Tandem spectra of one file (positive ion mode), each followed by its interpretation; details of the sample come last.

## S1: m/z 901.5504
• 505.222,7
• 521.240,8
• 531.242,7 C35H33NO4+•
• 549.250,11 C33H33N4O4+
• 564.272,9
• 565.224,11 C35H33O7+
• 575.272,16 C33H39N2O7+
• 591.254,12
• 592.266,9 C37H38NO6+
• 593.271,42
• 594.257,10 C35H36N3O6+
• 608.264,8 C37H38NO7+
• 623.279,18
• 624.256,12 C35H36N4O7+•
• 625.263,10 C35H37N4O7+
• 823.528,11
• 841.528,9 C53H69N4O5+ (loss of C2H4O2)
• 883.533,46 C55H71N4O6+ (loss of H2O)
• 884.548,15 C55H72N4O6+•
• 885.545,9
• 898.684,9
• 901.552,100 C55H73N4O7+ precursor
Best ion formula, uncertain: C55H73N4O7+. A better scan would help confirm this. tR 10.6 min.

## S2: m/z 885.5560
• 190.900,31
• 311.200,17 C21H27O2+
• 321.207,17
• 506.357,17 C28H48N3O5+
• 515.237,37
• 533.250,48 C30H35N3O6+•
• 534.240,30 C33H32N3O4+
• 547.232,30 C33H31N4O4+
• 592.275,32
• 593.276,100 C35H37N4O5+
• 594.274,30
• 607.253,21 C35H35N4O6+
• 609.267,69
• 610.238,22
• 610.271,35 C41H38O5+•
• 613.478,40 C46H61+
• 614.486,20 C37H64N3O4+
• 827.542,22
• 839.507,26 C53H67N4O5+ (loss of C2H6O)
• 882.680,21
• 883.727,19
• 885.550,99 C55H73N4O6+ precursor
Best ion formula, uncertain: C55H73N4O6+. A better scan would help confirm this. tR 10.9 min.
Candidates for C55H72N4O6 [M+H]+, with the chance of each: CC=C1c2cc3[nH]c4c(c3C)C(=O)C(C(=O)OC)=c4c3nc(cc4[nH]c(cc(n2)C1C)c(=C(C)O)c4C)C(C)C3CCC(=O)OCC=C(C)CCCC(C)CCCC(C)CCC=C(C)C 0.09; CCC1c2cc3[nH]c4c(c3C)C(=O)C(C(=O)OC)=c4c3nc(cc4[nH]c(cc(n2)C1C)c(=C(C)O)c4C)C(C)C3CCC(=O)OCC=C(C)CCCC(C)CCC=C(C)CCC=C(C)C 0.06; Pheophytin-b, C=Cc1c(C)c2cc3nc(c4c5[nH]c(cc6nc(cc1[nH]2)C(C=O)=C6CC)c(C)c5C(=O)C4C(=O)OC)C(CCC(=O)OCC=C(C)CCCC(C)CCCC(C)CCCC(C)C)C3C 0.05; CC=C1c2cc3[nH]c4c(c5nc(cc6[nH]c(cc(n2)C1C)c(C(C)=O)c6C)C(C)C5CCC(=O)OCC=C(C)CCCC(C)CCCC(C)CCC=C(C)C)C(C(=O)OC)=C(O)c4c3C 0.04; other 0.76

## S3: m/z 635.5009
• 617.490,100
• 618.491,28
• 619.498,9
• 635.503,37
Neutral losses: H2O to 617.490. Ranked ion formulas (unconfirmed): C34H71N2O6S+ 0.63. If right, neutral C34H70N2O6S, [M+H]+. tR 10.9 min.

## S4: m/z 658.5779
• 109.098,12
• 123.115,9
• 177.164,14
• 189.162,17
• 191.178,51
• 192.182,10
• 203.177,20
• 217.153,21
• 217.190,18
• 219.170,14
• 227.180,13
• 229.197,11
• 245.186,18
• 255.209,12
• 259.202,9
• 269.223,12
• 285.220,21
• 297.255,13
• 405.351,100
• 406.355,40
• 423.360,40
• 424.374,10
No confident match or formula. tR 10.9 min.

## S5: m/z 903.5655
• 459.217,4
• 473.233,6
• 515.245,22
• 516.248,10
• 520.244,4 C29H34N3O6+
• 540.237,5 C33H34NO6+
• 547.272,4 C34H35N4O3+
• 548.277,4
• 575.267,62 C35H35N4O4+
• 576.268,22
• 593.276,6 C35H37N4O5+
• 607.256,6 C35H35N4O6+
• 609.238,3
• 627.245,10
• 660.300,6
• 661.303,100 C39H41N4O6+
• 662.307,34
• 663.308,9
• 871.539,5 C54H71N4O6+ (loss of CH4O)
• 886.557,4
• 903.566,25 C55H75N4O7+ precursor
Best ion formula, uncertain: C55H75N4O7+. A better scan would help confirm this. tR 10.9 min.

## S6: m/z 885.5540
• 533.252,3
• 534.268,1
• 547.230,1
• 549.211,1 C32H29N4O5+
• 575.263,1 C35H35N4O4+
• 591.255,1
• 592.271,7 C37H38NO6+
• 593.274,12 C35H37N4O5+
• 594.280,3
• 595.276,1
• 607.259,1
• 608.262,3 C35H36N4O6+•
• 609.265,8
• 610.274,1 C41H38O5+•
• 613.481,3
• 614.490,2
• 678.537,1 C46H68N3O+
• 825.524,5
• 826.527,4 C54H70N2O5+•
• 827.551,1
• 883.677,2
• 885.552,100 C55H73N4O6+ precursor
C55H73N4O6+; most likely C55H72N4O6 as [M+H]+. No structure assigned. A better scan would help confirm this. tR 10.8 min.
Candidates for C55H72N4O6 [M+H]+, with the chance of each: Pheophytin-b, C=Cc1c(C)c2cc3nc(c4c5[nH]c(cc6nc(cc1[nH]2)C(C=O)=C6CC)c(C)c5C(=O)C4C(=O)OC)C(CCC(=O)OCC=C(C)CCCC(C)CCCC(C)CCCC(C)C)C3C 0.15; C=CC1=C(C)c2cc3[nH]c(c4c5nc(cc6[nH]c(cc1n2)c(C=O)c6CC)C(C)=C5C(=O)C4C(=O)OC)C(CCC(=O)OCC=C(C)CCCC(C)CCCC(C)CCCC(C)C)C3C 0.07; CCC1=C(C)c2cc3[nH]c(cc4nc(c5c6[nH]c(cc1n2)c(C)c6C(O)=C5C(=O)OC)C(CCC(=O)OCC=C(C)CCCC(C)CCCC(C)CCCC(C)C)=C4C)c(C)c3C(C)=O 0.03; CCC1=C(C)c2cc3[nH]c(cc4nc(c5c6[nH]c(cc1n2)c(C)c6C(=O)C=5C(=O)OC)C(CCC(=O)OCC=C(C)CCCC(C)CCCC(C)CCCC(C)C)=C4C)c(C)c3=C(C)O 0.03; other 0.72

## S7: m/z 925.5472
• 245.151,4 C14H22NaO2+
• 523.242,6
• 527.209,4
• 539.235,18 C36H31N2O3+
• 541.208,6
• 542.232,10
• 569.210,13 C30H32N3NaO7+•
• 570.224,9
• 597.243,12
• 598.263,4
• 645.241,6
• 657.256,8 C38H38N2NaO7+
• 682.278,15 C41H41NNaO7+
• 683.283,100 C39H40N4NaO6+
• 684.290,31 C41H43NNaO7+
• 685.286,9
• 686.297,7
• 801.533,12
• 907.496,4
• 907.544,11
• 908.545,5
• 925.549,16 C55H74N4NaO7+ precursor
Best ion formula, uncertain: C55H74N4NaO7+. This ion alone may not settle the call. tR 10.9 min.

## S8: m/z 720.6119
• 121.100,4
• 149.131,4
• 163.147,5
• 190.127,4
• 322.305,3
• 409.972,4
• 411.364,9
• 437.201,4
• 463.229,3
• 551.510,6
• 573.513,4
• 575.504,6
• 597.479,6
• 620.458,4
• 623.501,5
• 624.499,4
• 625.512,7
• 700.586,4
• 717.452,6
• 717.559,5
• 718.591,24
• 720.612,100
Best ion formula, uncertain: C44H82NO6+. tR 10.6 min.

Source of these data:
Species: Atta texana
Acquired on: maXis
Material: fungus garden
Extract: dichloromethane-methanol (2:1)
Method: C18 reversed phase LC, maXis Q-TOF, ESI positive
Setting: fungus garden layer A
Dataset: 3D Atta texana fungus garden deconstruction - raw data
